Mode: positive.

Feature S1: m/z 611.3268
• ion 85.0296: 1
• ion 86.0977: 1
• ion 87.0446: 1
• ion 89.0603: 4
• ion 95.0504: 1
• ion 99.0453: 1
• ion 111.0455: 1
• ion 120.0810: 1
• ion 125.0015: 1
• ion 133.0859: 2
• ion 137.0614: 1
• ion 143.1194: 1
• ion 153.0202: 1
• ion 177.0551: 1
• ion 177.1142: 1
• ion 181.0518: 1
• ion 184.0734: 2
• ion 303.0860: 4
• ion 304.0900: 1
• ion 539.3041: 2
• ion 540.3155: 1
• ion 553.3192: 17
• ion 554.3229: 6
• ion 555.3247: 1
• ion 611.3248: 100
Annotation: C26H52NaO14+; most likely C26H52O14 as [M+Na]+. No structure assigned. Another ion of the same compound would help confirm this. Confidence 0.90. It comes off at 170 s.
Assigned peaks: 87.0446: C4H7O2+ | 89.0603: C4H9O2+ | 177.0551: C10H9O3+ | 184.0734: C9H12O4+• | 303.0860: C16H15O6+ | 539.3041: C23H48NaO12+ loss of C3H4O2 | 553.3192: C24H50NaO12+ loss of C2H2O2 | 611.3248: precursor

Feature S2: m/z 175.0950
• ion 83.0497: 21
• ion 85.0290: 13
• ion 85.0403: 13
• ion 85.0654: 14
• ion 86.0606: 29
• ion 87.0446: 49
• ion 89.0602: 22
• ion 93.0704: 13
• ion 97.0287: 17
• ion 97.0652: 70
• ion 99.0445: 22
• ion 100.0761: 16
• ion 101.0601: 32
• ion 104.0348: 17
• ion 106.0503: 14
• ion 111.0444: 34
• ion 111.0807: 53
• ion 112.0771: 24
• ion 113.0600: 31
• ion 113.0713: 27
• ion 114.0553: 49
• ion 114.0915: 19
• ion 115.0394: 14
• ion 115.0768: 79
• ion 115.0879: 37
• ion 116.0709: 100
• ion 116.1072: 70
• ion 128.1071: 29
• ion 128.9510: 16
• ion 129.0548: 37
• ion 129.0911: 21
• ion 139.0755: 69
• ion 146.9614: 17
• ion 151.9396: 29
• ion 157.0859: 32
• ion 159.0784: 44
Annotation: Neutral losses: H2O to 157.0859. By mass alone: 129.0911 C7H13O2+, 129.0548 C6H9O3+, 116.0709 C5H10NO2+, 115.0394 C5H7O3+, 114.0915 C6H12NO+, 114.0553 C5H8NO2+, 113.0713 C5H9N2O+, 113.0600 C6H9O2+, 111.0807 C7H11O+, 106.0503 C3H8NO3+, 104.0348 C3H6NO3+, 101.0601 C5H9O2+, 100.0761 C5H10NO+, 99.0445 C5H7O2+, 97.0652 C6H9O+, 89.0602 C4H9O2+, 87.0446 C4H7O2+. It comes off at 33 s.

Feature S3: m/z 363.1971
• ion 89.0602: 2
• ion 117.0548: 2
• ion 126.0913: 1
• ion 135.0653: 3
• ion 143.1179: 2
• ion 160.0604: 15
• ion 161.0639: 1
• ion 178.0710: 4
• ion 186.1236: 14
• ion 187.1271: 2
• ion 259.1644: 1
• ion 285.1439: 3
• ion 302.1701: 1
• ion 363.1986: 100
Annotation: Ion formula probably C15H32NaO8+. Another ion of the same compound would help confirm this. It comes off at 133 s.

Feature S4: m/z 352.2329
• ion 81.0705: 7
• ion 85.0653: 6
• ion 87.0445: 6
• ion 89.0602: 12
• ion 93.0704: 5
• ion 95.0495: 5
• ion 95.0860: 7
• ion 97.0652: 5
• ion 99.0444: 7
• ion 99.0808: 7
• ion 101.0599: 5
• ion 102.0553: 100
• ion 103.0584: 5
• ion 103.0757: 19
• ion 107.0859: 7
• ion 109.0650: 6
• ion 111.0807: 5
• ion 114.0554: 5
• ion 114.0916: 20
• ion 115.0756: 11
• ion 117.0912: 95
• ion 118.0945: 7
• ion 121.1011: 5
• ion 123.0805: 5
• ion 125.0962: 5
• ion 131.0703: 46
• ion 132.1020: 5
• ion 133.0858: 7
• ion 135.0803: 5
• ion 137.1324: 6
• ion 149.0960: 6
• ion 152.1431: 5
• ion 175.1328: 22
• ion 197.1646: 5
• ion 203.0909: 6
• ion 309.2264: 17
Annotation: Ion formula probably C16H34NO7+. Another ion of the same compound would help confirm this. Confidence 0.67. It comes off at 182 s.
Assigned peaks: 81.0705: C6H9+ | 85.0653: C5H9O+ | 87.0445: C4H7O2+ | 89.0602: C4H9O2+ | 93.0704: C7H9+ | 95.0495: C6H7O+ | 95.0860: C7H11+ | 97.0652: C6H9O+ | 99.0444: C5H7O2+ | 99.0808: C6H11O+ | 101.0599: C5H9O2+ | 102.0553: C4H8NO2+ | 103.0757: C5H11O2+ | 107.0859: C8H11+ | 109.0650: C7H9O+ | 111.0807: C7H11O+ | 114.0554: C5H8NO2+ | 114.0916: C6H12NO+ | 115.0756: C6H11O2+ | 117.0912: C6H13O2+ | 121.1011: C9H13+ | 123.0805: C8H11O+ | 125.0962: C8H13O+ | 131.0703: C6H11O3+ | 132.1020: C6H14NO2+ | 135.0803: C9H11O+ | 137.1324: C10H17+ | 149.0960: C10H13O+ | 152.1431: C10H18N+ | 175.1328: C9H19O3+ | 309.2264: C15H33O6+ loss of HNCO

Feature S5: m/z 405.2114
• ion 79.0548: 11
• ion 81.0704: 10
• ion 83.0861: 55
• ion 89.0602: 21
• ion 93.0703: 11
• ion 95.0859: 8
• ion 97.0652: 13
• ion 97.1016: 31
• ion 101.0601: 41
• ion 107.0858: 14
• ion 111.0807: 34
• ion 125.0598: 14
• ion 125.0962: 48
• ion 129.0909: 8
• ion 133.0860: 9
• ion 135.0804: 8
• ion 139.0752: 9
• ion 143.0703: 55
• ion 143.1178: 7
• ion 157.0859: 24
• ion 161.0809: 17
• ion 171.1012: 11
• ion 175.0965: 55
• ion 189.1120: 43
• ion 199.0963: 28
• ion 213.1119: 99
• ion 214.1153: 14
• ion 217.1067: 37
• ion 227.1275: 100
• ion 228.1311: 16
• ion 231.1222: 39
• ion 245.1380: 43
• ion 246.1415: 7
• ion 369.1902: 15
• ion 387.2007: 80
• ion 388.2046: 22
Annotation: Ion formula probably C19H33O9+. It comes off at 214 s.
Assigned peaks: 79.0548: C6H7+ | 81.0704: C6H9+ | 83.0861: C6H11+ | 89.0602: C4H9O2+ | 93.0703: C7H9+ | 95.0859: C7H11+ | 97.0652: C6H9O+ | 97.1016: C7H13+ | 101.0601: C5H9O2+ | 107.0858: C8H11+ | 111.0807: C7H11O+ | 125.0598: C7H9O2+ | 125.0962: C8H13O+ | 129.0909: C7H13O2+ | 135.0804: C9H11O+ | 139.0752: C8H11O2+ | 143.0703: C7H11O3+ | 157.0859: C8H13O3+ | 161.0809: C7H13O4+ | 171.1012: C9H15O3+ | 175.0965: C8H15O4+ | 189.1120: C9H17O4+ | 199.0963: C10H15O4+ | 213.1119: C11H17O4+ | 217.1067: C10H17O5+ | 227.1275: C12H19O4+ | 231.1222: C11H19O5+ | 245.1380: C12H21O5+ | 369.1902: C19H29O7+ loss of 2 H2O | 387.2007: C19H31O8+ loss of H2O

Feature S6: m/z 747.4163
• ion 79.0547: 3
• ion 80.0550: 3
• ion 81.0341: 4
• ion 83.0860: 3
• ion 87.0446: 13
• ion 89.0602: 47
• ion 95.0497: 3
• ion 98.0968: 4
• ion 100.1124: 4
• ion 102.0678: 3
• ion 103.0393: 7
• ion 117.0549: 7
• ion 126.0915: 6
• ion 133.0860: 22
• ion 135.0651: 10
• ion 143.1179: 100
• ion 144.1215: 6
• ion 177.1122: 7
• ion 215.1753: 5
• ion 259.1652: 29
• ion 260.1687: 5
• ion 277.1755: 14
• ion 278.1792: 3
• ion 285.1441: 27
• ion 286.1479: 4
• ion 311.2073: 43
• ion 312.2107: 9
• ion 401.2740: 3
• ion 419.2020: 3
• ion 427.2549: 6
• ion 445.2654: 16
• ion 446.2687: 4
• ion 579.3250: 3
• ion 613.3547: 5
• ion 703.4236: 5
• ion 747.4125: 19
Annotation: By mass alone: 126.0915 C7H12NO+, 117.0549 C5H9O3+, 103.0393 C4H7O3+, 89.0602 C4H9O2+, 87.0446 C4H7O2+. It comes off at 222 s.

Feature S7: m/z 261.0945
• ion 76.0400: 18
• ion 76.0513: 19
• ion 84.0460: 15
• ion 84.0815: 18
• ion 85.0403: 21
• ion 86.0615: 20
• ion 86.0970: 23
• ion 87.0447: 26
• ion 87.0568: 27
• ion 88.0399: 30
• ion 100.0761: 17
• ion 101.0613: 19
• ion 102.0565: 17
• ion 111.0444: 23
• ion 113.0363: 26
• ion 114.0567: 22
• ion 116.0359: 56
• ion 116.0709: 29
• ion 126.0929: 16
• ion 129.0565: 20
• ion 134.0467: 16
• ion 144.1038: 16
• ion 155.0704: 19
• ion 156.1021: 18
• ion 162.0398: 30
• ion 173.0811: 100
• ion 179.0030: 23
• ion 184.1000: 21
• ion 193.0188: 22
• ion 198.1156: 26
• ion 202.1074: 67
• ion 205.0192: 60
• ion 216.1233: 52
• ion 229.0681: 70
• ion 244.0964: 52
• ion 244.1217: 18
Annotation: Neutral losses: CH4O to 229.0681. By mass alone: 156.1021 C8H14NO2+, 116.0709 C5H10NO2+, 111.0444 C6H7O2+, 100.0761 C5H10NO+, 88.0399 C3H6NO2+, 87.0447 C4H7O2+, 86.0970 C5H12N+, 85.0403 C3H5N2O+, 84.0815 C5H10N+. It comes off at 35 s.

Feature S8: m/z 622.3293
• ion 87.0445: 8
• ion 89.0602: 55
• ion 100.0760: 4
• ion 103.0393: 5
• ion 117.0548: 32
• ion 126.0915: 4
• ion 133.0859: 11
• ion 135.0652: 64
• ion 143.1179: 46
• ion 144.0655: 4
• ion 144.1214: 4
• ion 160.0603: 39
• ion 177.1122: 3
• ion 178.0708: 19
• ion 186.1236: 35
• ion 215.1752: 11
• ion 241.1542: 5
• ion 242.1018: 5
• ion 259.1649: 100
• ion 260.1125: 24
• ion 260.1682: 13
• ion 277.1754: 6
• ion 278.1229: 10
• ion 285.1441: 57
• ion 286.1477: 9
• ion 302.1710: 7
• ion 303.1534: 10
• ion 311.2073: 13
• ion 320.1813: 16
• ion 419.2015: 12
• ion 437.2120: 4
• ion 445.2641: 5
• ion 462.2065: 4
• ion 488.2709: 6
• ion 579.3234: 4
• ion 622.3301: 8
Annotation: By mass alone: 117.0548 C5H9O3+, 89.0602 C4H9O2+, 87.0445 C4H7O2+. It comes off at 184 s.

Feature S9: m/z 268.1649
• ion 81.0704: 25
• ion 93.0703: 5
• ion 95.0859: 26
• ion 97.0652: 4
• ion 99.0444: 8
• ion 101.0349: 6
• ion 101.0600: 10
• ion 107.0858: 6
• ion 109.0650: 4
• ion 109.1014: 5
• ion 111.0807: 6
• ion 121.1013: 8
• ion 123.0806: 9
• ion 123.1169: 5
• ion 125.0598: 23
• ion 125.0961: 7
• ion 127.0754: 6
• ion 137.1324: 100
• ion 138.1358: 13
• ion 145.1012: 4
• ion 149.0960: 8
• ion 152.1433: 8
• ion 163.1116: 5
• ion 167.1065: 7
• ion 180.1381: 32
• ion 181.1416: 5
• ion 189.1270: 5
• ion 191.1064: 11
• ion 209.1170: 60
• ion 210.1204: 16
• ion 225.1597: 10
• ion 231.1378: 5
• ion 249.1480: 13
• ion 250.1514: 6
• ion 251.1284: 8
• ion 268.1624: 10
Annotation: Candidate ion formulas, none certain: C13H22N3O3+ 0.83. The first would be C13H21N3O3 as [M+H]+. Under C13H22N3O3+: peaks explained: 225.1597 C12H21N2O2+, 209.1170 C12H17O3+, 191.1064 C12H15O2+, 180.1381 C11H18NO+, 167.1065 C10H15O2+, 163.1116 C11H15O+, 152.1433 C10H18N+, 149.0960 C10H13O+, 145.1012 C11H13+, 137.1324 C10H17+, 127.0754 C7H11O2+, 125.0961 C8H13O+, 125.0598 C7H9O2+, 123.1169 C9H15+, 123.0806 C8H11O+, 121.1013 C9H13+, 111.0807 C7H11O+, 109.1014 C8H13+, 109.0650 C7H9O+, 107.0858 C8H11+, 101.0600 C5H9O2+, 101.0349 C3H5N2O2+, 99.0444 C5H7O2+, 97.0652 C6H9O+, 95.0859 C7H11+, 93.0703 C7H9+, 81.0704 C6H9+. It comes off at 164 s.

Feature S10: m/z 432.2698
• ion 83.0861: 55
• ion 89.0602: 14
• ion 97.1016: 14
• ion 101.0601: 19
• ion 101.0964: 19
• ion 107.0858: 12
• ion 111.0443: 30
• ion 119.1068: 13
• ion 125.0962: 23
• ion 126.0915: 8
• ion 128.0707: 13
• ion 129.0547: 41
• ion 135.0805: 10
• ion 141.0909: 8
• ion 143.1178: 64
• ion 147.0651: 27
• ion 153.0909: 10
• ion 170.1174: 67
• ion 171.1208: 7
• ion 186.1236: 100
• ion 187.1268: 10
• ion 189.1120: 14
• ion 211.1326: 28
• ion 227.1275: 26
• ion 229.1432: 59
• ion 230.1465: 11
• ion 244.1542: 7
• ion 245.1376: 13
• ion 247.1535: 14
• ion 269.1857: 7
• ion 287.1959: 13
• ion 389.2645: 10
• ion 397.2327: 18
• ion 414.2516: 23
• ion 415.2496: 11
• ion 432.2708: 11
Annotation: Neutral losses: H2O + NH3 to 397.2327. By mass alone: 135.0805 C9H11O+, 128.0707 C6H10NO2+, 126.0915 C7H12NO+, 125.0962 C8H13O+, 119.1068 C6H15O2+, 111.0443 C6H7O2+, 107.0858 C8H11+, 101.0964 C6H13O+, 101.0601 C5H9O2+, 97.1016 C7H13+, 89.0602 C4H9O2+, 83.0861 C6H11+. Candidate ion formulas, none certain: C20H38N3O7+ 0.20. It comes off at 218 s.

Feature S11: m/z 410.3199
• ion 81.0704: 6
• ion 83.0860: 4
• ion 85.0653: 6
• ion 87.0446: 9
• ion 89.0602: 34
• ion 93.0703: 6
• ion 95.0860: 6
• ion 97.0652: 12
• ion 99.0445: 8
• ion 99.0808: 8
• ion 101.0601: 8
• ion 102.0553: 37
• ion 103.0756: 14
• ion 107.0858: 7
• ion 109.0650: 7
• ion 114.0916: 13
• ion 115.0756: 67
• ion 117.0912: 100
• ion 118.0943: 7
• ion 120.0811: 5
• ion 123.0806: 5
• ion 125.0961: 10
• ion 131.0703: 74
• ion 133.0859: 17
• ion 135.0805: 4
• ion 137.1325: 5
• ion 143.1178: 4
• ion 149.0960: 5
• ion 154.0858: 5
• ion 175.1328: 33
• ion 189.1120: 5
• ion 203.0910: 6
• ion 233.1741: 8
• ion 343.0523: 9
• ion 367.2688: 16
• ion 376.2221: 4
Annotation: By mass alone: 137.1325 C10H17+, 123.0806 C8H11O+, 117.0912 C6H13O2+, 115.0756 C6H11O2+, 114.0916 C6H12NO+, 109.0650 C7H9O+, 107.0858 C8H11+, 103.0756 C5H11O2+, 102.0553 C4H8NO2+, 101.0601 C5H9O2+, 99.0808 C6H11O+, 99.0445 C5H7O2+, 97.0652 C6H9O+, 95.0860 C7H11+, 93.0703 C7H9+, 89.0602 C4H9O2+, 87.0446 C4H7O2+, 85.0653 C5H9O+, 81.0704 C6H9+. It comes off at 201 s.

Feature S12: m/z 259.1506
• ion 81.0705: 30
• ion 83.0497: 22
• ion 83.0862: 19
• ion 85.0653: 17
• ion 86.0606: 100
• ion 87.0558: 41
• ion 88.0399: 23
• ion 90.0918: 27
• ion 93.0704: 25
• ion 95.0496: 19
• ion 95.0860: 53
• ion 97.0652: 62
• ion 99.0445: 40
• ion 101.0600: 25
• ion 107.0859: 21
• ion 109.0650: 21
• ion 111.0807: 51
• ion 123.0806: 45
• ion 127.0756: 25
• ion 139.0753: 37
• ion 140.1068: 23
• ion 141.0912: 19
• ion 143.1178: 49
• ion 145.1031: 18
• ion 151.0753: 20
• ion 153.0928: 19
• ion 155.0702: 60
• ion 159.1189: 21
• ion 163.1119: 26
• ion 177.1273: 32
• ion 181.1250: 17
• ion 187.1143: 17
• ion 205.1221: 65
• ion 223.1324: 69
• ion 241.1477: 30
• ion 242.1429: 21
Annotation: By mass alone: 107.0859 C8H11+, 95.0860 C7H11+, 93.0704 C7H9+, 90.0918 C4H12NO+, 83.0862 C6H11+, 81.0705 C6H9+. It comes off at 128 s.

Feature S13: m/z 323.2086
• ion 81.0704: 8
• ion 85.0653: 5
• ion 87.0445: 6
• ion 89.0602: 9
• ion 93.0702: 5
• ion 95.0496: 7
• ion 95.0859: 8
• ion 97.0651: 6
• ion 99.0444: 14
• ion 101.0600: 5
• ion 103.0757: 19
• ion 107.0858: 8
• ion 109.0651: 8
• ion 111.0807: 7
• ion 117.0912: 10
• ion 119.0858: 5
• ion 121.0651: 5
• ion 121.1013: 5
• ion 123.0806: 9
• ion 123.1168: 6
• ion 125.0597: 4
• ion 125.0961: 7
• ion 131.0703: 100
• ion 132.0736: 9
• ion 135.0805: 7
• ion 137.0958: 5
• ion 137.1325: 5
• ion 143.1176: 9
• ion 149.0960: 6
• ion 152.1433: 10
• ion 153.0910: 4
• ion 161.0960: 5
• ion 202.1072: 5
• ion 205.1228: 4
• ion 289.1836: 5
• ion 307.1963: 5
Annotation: By mass alone: 152.1433 C10H18N+, 135.0805 C9H11O+, 123.1168 C9H15+, 123.0806 C8H11O+, 121.0651 C8H9O+, 119.0858 C9H11+, 117.0912 C6H13O2+, 111.0807 C7H11O+, 109.0651 C7H9O+, 107.0858 C8H11+, 103.0757 C5H11O2+, 101.0600 C5H9O2+, 99.0444 C5H7O2+, 97.0651 C6H9O+, 95.0859 C7H11+, 95.0496 C6H7O+, 93.0702 C7H9+, 89.0602 C4H9O2+, 87.0445 C4H7O2+, 85.0653 C5H9O+, 81.0704 C6H9+. It comes off at 183 s.

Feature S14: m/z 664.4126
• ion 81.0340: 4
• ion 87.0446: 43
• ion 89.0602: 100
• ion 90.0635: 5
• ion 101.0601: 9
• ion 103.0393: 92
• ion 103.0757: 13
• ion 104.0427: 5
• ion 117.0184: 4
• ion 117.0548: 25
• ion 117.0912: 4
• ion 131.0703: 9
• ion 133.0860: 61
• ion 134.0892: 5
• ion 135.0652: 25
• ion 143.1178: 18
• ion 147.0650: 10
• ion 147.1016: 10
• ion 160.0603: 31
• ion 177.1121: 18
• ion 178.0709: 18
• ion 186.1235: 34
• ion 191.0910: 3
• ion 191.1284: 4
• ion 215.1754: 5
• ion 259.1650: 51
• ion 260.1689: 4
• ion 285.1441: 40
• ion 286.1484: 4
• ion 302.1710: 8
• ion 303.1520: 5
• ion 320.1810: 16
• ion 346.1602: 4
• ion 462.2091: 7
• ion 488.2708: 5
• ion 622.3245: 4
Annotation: By mass alone: 117.0548 C5H9O3+, 103.0757 C5H11O2+, 103.0393 C4H7O3+, 101.0601 C5H9O2+, 89.0602 C4H9O2+, 87.0446 C4H7O2+. It comes off at 185 s.

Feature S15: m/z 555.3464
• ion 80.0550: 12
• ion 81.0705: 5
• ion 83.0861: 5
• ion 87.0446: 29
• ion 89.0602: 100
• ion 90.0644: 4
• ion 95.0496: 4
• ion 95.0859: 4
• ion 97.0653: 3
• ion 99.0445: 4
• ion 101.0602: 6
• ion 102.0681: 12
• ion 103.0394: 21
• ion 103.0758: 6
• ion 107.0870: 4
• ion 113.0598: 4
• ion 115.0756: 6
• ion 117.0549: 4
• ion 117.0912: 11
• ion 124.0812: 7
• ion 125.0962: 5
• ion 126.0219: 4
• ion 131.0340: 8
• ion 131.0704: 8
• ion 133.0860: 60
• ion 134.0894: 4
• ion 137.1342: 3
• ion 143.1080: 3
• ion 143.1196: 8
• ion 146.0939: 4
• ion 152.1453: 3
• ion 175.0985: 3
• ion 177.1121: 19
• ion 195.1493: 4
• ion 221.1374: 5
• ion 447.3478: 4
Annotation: Ion formula probably C26H47N6O7+. This spectrum alone may not be enough to confirm it. Confidence 0.63. It comes off at 218 s.
Assigned peaks: 81.0705: C6H9+ | 83.0861: C6H11+ | 87.0446: C4H7O2+ | 101.0602: C5H9O2+ | 103.0394: C4H7O3+ | 103.0758: C5H11O2+ | 115.0756: C6H11O2+ | 117.0912: C6H13O2+ | 125.0962: C8H13O+ | 131.0340: C5H7O4+ | 131.0704: C6H11O3+

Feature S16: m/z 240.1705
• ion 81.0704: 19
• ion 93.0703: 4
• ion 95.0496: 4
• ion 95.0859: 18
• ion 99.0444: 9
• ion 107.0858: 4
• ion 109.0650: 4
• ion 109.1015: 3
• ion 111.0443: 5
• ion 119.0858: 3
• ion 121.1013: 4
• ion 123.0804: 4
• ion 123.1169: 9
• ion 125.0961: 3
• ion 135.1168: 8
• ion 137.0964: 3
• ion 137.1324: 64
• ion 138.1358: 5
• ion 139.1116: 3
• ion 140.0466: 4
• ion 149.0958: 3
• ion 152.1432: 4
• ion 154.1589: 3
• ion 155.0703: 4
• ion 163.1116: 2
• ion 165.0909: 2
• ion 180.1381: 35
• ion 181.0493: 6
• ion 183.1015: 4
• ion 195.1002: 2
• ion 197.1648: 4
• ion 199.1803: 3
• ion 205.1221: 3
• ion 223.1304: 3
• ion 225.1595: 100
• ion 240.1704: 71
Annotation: Ion formula probably C12H22N3O2+. Another ion of the same compound would help confirm this. Confidence 0.83. It comes off at 154 s.
Assigned peaks: 81.0704: C6H9+ | 95.0496: C6H7O+ | 95.0859: C7H11+ | 99.0444: C5H7O2+ | 111.0443: C6H7O2+ | 123.1169: C9H15+ | 135.1168: C10H15+ | 137.1324: C10H17+ | 152.1432: C10H18N+ loss of C2H4N2O2 | 180.1381: C11H18NO+ loss of CH4N2O | 197.1648: C11H21N2O+ loss of HNCO | 240.1704: precursor

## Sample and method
Listed for the study as a whole: Homo sapiens, environmental samples
MS platform: Orbitrap (Q-Exactive)
Preparation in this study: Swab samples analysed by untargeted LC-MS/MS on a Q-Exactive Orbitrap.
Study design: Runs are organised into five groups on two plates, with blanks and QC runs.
This injection: material: swab
Accession: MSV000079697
